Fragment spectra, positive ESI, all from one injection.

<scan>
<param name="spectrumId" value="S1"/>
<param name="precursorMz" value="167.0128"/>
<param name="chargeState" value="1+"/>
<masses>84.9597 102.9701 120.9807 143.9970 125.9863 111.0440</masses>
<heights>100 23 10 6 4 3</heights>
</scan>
Reads as inorganic or metal-containing ion. Estimated probability 0.80. Retention time: 8.1 min.

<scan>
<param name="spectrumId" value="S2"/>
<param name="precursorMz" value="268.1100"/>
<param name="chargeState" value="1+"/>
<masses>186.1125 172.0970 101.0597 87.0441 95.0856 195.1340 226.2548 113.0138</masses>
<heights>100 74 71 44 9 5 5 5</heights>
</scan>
Small ions: 95.0856 C7H11+, 87.0441 C4H7O2+. No confident formula. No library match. Retention time: 4.9 min.

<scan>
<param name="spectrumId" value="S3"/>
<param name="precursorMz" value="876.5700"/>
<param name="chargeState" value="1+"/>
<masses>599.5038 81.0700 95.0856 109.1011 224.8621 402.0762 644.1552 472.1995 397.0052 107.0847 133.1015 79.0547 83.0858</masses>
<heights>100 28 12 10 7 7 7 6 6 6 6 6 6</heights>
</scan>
Small ions: 133.1015 C10H13+, 109.1011 C8H13+, 95.0856 C7H11+, 83.0858 C6H11+, 81.0700 C6H9+, 79.0547 C6H7+. No confident formula. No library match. Retention time: 7.8 min.

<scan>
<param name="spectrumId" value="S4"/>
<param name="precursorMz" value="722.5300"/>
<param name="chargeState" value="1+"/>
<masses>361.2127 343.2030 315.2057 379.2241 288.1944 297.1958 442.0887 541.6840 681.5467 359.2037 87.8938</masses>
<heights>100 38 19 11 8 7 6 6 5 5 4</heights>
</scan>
Tentative formulas, best first: C38H77NO9P+, score 0.24. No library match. Retention time: 5.9 min.

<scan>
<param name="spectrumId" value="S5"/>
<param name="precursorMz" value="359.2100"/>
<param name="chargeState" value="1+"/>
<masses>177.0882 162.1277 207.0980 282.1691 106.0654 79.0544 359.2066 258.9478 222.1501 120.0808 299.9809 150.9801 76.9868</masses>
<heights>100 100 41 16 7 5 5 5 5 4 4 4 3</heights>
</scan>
Small ions: 162.1277 C11H16N+, 106.0654 C7H8N+, 79.0544 C6H7+. No confident formula. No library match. Retention time: 4.3 min.

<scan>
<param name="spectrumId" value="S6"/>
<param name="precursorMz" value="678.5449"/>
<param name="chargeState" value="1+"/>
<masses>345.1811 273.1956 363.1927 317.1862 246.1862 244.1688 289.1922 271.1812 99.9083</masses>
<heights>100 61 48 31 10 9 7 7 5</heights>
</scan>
Tentative formulas, best first: C37H77NO7P+, score 0.48. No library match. Retention time: 6.1 min.

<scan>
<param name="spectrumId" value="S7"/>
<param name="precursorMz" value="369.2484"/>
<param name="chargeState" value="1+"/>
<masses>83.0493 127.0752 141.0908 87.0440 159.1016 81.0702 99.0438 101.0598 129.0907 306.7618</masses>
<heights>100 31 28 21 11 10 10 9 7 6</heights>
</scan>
C17H37O8+; most likely C17H36O8 as [M+H]+. No structure assigned. Estimated probability 0.83. Retention time: 2.6 min.
Structure candidates for C17H36O8 [M+H]+, most likely first: pentaerythritol propoxylate (5/4 PO/OH), CC(O)COCC(COCC(C)O)(COCC(C)O)COCC(C)O, p=0.30; OCCCOCC(COCCCO)(COCCCO)COCCCO, p=0.14; COCCOCC(COCCOC)(COCCOC)COCCOC, p=0.04; CC(CO)OCC(COC(C)CO)(COC(C)CO)COC(C)CO, p=0.03; something else, p=0.49
Annotated peaks: 159.1016 C8H15O3+; 141.0908 C8H13O2+; 129.0907 C7H13O2+; 127.0752 C7H11O2+; 101.0598 C5H9O2+; 99.0438 C5H7O2+; 87.0440 C4H7O2+; 83.0493 C5H7O+; 81.0702 C6H9+

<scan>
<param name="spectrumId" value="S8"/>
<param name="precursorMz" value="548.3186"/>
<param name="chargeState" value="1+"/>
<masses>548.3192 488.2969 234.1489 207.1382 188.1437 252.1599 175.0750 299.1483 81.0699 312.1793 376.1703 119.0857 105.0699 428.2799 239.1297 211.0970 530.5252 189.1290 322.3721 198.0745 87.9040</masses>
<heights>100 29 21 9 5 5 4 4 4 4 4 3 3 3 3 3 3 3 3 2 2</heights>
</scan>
Tentative composition C28H47NNaO8+. Another ion of the same compound would help confirm this. Estimated probability 0.62. Retention time: 5.5 min.
Annotated peaks: 548.3192 C28H47NNaO8+ (precursor); 488.2969 C26H43NNaO6+; 376.1703 C18H27NNaO6+; 252.1599 C14H22NO3+; 234.1489 C14H20NO2+; 211.0970 C11H15O4+; 207.1382 C13H19O2+; 189.1290 C13H17O+; 188.1437 C13H18N+; 175.0750 C11H11O2+; 119.0857 C9H11+; 105.0699 C8H9+; 81.0699 C6H9+

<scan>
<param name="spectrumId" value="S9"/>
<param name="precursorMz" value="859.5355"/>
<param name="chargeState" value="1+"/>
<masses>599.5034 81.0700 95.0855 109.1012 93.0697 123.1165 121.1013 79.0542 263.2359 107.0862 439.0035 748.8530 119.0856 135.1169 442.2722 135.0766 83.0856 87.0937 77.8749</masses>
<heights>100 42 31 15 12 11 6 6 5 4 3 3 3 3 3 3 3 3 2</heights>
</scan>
Tentatively the lipid PI 36:4 (C45H79O13P, [M+H]+). Estimated probability 0.69. Retention time: 5.4 min.
Annotated peaks: 599.5034 C39H67O4+; 263.2359 C18H31O+; 123.1165 C9H15+; 121.1013 C9H13+; 109.1012 C8H13+; 95.0855 C7H11+; 93.0697 C7H9+; 81.0700 C6H9+; 79.0542 C6H7+

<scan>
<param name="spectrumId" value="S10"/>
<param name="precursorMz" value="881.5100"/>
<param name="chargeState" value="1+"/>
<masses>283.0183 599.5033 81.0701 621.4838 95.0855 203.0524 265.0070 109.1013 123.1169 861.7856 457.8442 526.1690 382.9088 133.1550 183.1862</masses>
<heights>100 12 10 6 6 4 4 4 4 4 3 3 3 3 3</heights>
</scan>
Small ions: 95.0855 C7H11+, 81.0701 C6H9+. No confident formula. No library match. Retention time: 5.4 min.

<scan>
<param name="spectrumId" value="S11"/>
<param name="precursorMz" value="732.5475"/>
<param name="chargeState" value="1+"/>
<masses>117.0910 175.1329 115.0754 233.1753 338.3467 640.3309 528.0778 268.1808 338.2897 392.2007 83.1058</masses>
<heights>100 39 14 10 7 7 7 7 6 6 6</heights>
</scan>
Likely PPG (12), CC(O)COC(C)COC(C)COC(C)COC(C)COC(C)COC(C)COC(C)COC(C)COC(C)COC(C)COC(C)CO (C36H74O13, [M+NH4]+). Estimated probability 0.86. Retention time: 5.0 min.
Structure candidates for C36H74O13 [M+NH4]+, most likely first: PPG (12), CC(O)COC(C)COC(C)COC(C)COC(C)COC(C)COC(C)COC(C)COC(C)COC(C)COC(C)COC(C)CO, p=0.86; something else, p=0.14
Annotated peaks: 233.1753 C12H25O4+; 175.1329 C9H19O3+; 117.0910 C6H13O2+; 115.0754 C6H11O2+

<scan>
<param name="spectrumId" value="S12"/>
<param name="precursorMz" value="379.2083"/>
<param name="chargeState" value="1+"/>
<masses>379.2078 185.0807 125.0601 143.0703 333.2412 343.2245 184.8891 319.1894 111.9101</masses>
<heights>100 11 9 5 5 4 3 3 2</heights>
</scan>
C19H32NaO6+; most likely C19H32O6 as [M+Na]+. No structure assigned. Another ion of the same compound would help confirm this. Estimated probability 0.75. Retention time: 5.4 min.
Annotated peaks: 379.2078 C19H32NaO6+ (precursor); 185.0807 C9H13O4+; 143.0703 C7H11O3+; 125.0601 C7H9O2+

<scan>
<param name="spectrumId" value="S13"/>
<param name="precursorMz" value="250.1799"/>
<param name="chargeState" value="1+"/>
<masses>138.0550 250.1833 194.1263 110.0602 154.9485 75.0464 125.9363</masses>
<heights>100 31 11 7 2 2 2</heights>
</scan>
C15H24NO2+; most likely C15H23NO2 as [M+H]+. No structure assigned. Estimated probability 0.86. Retention time: 5.3 min.
Structure candidates for C15H23NO2 [M+H]+, most likely first: Octyl 4-aminobenzoate, CCCCCCCCOC(=O)c1ccc(N)cc1, p=0.12; 2-ethylhexyl 4-aminobenzoate, CCCCC(CC)COC(=O)c1ccc(N)cc1, p=0.04; 4-(octylamino)benzoic acid, CCCCCCCCNc1ccc(C(=O)O)cc1, p=0.04; something else, p=0.80
Annotated peaks: 138.0550 C7H8NO2+; 110.0602 C6H8NO+

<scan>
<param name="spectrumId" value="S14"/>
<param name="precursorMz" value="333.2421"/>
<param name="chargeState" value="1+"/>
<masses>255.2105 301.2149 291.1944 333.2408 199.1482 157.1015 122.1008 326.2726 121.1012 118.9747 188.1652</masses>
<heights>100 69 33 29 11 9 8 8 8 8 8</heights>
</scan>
Tentative composition C21H33O3+. Estimated probability 0.73. Retention time: 4.9 min.
Structure candidates for C21H32O3 [M+H]+, most likely first: COC1CC2C(=CCC3C(C)(C(=O)O)CCCC23C)C=C1C(C)C, p=0.32; something else, p=0.68
Annotated peaks: 333.2408 C21H33O3+ (precursor); 301.2149 C20H29O2+; 291.1944 C18H27O3+; 255.2105 C19H27+; 199.1482 C15H19+; 157.1015 C12H13+; 121.1012 C9H13+

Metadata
MS platform: Q-Exactive
Sample metadata: run type: blank
Title: Corn Time Laps II
